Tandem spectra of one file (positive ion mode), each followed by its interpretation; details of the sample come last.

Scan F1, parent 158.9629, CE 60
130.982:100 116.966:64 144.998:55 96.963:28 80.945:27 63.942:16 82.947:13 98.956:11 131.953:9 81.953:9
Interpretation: Likely inorganic or metal-containing ion. Confidence 0.80. The spectrum may be mixed. Retention 13.7 min.

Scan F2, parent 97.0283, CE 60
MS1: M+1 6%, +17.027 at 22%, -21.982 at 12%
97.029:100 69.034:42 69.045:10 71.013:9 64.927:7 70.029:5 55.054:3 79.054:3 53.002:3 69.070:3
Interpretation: Ion C5H5O2+, likely [M+H]+ of C5H4O2; structure open. Confidence 0.84. Retention 13.7 min.
Peak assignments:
  97.029 C5H5O2+ precursor
  71.013 C3H3O2+ (C2H2 lost)
  69.034 C4H5O+ (CO lost)
  53.002 C3HO+ (C2H4O lost)
Ranked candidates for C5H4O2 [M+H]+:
  4-Pyrone, O=c1ccocc1 (7%)
  4-Cyclopentene-1,3-dione, O=C1C=CC(=O)C1 (4%)
  2-Pyrone, O=c1cccco1 (4%)
  C#CC(=O)C=CO (in silico) (3%)
  not listed (82%)

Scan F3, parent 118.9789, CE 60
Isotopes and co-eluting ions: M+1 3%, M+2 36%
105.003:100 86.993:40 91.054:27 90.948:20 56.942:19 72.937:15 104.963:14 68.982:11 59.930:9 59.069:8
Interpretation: Mass differences fit C2H4 to 90.948, C2H6O to 72.937. Retention 13.7 min.

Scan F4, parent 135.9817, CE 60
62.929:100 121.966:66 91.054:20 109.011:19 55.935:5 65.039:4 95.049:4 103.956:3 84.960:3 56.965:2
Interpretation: Likely inorganic or metal-containing ion. Confidence 0.80. The spectrum may be mixed. Retention 13.7 min.

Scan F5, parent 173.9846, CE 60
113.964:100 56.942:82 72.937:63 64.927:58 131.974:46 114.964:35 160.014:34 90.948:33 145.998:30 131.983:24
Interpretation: Likely inorganic or metal-containing ion. Confidence 0.80. The spectrum may be mixed. Retention 13.7 min.

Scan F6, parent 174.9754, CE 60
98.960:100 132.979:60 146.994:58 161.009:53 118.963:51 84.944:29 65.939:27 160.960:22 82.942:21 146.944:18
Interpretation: Likely inorganic or metal-containing ion. Confidence 0.80. The spectrum may be mixed. Retention 13.7 min.

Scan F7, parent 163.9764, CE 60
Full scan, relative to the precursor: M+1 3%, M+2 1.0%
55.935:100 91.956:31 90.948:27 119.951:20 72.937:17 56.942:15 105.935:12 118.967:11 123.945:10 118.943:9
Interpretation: Likely inorganic or metal-containing ion. Confidence 0.80. Retention 13.7 min.

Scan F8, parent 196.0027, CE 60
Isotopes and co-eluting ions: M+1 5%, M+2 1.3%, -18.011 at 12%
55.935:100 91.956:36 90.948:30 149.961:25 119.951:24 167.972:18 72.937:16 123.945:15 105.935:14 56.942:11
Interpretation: Likely inorganic or metal-containing ion. Confidence 0.80. Retention 13.7 min.

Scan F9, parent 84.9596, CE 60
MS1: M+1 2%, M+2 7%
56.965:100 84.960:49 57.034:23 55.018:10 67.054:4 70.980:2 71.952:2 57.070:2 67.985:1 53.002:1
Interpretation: Likely inorganic or metal-containing ion. Confidence 0.80. Retention 13.7 min.

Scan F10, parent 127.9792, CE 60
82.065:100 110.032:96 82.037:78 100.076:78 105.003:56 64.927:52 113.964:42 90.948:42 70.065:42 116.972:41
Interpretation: Unknown. The spectrum may be mixed. Retention 13.7 min.

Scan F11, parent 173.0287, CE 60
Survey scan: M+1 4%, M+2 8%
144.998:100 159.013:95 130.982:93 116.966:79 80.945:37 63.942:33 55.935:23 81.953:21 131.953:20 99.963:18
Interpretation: Likely inorganic or metal-containing ion. Confidence 0.80. Retention 13.7 min.

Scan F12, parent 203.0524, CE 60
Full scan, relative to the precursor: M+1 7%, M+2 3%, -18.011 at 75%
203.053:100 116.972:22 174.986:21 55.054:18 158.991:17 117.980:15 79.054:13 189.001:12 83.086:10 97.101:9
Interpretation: Ion C6H12NaO6+, likely [M+Na]+ of C6H12O6; structure open. Retention 13.7 min.

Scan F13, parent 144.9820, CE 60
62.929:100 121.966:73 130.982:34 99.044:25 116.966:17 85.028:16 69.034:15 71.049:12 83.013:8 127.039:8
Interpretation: Likely inorganic or metal-containing ion. Confidence 0.80. The spectrum may be mixed. Retention 13.7 min.

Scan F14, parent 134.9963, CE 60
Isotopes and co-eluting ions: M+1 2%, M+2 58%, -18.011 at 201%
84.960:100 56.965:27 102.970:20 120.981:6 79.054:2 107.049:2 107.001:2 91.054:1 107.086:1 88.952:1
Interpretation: Likely calcium adduct ion: CaC2H7O4+. Confidence 0.78. Retention 13.7 min.

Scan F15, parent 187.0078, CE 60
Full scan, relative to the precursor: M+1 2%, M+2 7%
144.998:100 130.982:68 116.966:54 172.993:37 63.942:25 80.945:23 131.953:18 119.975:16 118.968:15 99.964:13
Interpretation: Likely inorganic or metal-containing ion. A better scan would help confirm this. Confidence 0.78. Retention 13.7 min.

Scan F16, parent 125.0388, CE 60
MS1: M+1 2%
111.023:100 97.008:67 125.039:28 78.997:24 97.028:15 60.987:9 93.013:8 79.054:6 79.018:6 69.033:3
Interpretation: Likely aluminium adduct ion: AlC2H10O4+. Confidence 0.86. Retention 13.7 min.

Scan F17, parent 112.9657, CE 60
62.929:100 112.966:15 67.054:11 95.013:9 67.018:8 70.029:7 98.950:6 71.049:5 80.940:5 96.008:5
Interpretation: Unknown. The spectrum may be mixed. Retention 13.7 min.

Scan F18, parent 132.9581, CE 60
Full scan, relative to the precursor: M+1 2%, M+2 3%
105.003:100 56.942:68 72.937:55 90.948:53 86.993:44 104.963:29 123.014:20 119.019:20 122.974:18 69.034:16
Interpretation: Likely iron adduct ion: FeC2H5O3+. Confidence 0.97. Retention 13.7 min.

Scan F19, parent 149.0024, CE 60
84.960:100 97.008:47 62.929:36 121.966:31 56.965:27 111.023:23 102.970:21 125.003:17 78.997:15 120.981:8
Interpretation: Likely calcium adduct ion: CaC5H5N2O+. A better scan would help confirm this. Confidence 0.69. The spectrum may be mixed. Retention 13.7 min.

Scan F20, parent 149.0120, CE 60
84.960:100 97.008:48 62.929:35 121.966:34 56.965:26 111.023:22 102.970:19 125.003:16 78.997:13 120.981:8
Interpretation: Likely calcium adduct ion: CaC3H9O4+. Confidence 0.54. The spectrum may be mixed. Retention 13.7 min.

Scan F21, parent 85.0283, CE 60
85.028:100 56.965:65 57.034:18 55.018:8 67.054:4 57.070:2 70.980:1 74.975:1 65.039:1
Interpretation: Ion C4H5O2+, likely [M+H]+ of C4H4O2; structure open. The spectrum may be mixed. Retention 13.7 min.

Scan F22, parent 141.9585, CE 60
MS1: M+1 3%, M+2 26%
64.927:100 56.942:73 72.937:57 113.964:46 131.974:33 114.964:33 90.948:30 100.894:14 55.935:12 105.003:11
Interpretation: Likely inorganic or metal-containing ion. Confidence 0.80. Retention 13.8 min.

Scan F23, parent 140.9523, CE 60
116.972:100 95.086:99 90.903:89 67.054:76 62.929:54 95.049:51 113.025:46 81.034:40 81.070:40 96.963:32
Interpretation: Mass differences fit CO2 to 96.963. The spectrum may be mixed. Retention 13.8 min.

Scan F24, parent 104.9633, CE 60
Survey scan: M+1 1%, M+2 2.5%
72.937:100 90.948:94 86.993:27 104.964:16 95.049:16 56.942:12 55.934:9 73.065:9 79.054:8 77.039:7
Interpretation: Likely inorganic or metal-containing ion. Confidence 0.80. Retention 13.8 min.

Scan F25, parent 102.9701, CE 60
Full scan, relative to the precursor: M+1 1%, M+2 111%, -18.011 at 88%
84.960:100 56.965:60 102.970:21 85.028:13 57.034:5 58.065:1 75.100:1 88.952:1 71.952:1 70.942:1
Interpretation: Mass differences fit H2O to 84.960, CH2O2 to 56.965. Retention 13.8 min.

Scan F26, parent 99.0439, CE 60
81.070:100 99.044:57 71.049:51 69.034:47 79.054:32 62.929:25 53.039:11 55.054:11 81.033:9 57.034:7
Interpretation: Composition C5H7O2+; not identified further. The spectrum may be mixed. Retention 13.8 min.

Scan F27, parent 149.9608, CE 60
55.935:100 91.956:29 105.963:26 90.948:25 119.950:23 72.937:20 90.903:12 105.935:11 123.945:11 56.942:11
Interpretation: Likely inorganic or metal-containing ion. Confidence 0.80. The spectrum may be mixed. Retention 13.8 min.

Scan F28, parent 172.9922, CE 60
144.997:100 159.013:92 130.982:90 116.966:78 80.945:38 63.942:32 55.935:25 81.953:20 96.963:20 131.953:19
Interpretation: Likely inorganic or metal-containing ion. Confidence 0.80. The spectrum may be mixed. Retention 13.8 min.

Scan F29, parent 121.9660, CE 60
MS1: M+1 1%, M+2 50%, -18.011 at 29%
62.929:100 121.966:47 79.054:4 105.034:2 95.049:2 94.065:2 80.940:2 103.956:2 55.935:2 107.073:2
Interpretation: Likely inorganic or metal-containing ion. Confidence 0.80. Retention 13.8 min.

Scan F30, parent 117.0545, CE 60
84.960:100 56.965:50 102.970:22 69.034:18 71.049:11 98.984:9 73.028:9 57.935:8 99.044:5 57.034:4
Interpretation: Ion C5H9O3+, likely [M+H]+ of C5H8O3; structure open. Some main peaks are unassigned, so the spectrum may be mixed. The spectrum may be mixed. Retention 13.8 min.

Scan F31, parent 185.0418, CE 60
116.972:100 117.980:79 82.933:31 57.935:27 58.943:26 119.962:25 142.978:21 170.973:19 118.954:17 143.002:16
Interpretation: Likely inorganic or metal-containing ion. A better scan would help confirm this. Confidence 0.78. The spectrum may be mixed. Retention 13.8 min.

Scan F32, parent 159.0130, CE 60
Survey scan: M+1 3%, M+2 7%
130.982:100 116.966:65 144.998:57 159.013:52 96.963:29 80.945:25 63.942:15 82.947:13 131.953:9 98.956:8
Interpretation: Likely inorganic or metal-containing ion. Confidence 0.80. Retention 13.8 min.

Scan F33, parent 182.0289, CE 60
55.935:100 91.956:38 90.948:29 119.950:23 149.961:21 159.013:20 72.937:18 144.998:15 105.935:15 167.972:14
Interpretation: Likely inorganic or metal-containing ion. Confidence 0.80. The spectrum may be mixed. Retention 13.8 min.

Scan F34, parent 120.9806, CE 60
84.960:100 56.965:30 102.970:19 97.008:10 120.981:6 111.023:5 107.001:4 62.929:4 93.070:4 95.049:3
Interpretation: Likely calcium adduct ion: CaCH5O4+. Confidence 0.56. The spectrum may be mixed. Retention 13.8 min.

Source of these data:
Acquired on: Thermo Q Exactive Orbitrap
Method: positive mode, data-dependent top5 MS2
Run type: pooled QC
This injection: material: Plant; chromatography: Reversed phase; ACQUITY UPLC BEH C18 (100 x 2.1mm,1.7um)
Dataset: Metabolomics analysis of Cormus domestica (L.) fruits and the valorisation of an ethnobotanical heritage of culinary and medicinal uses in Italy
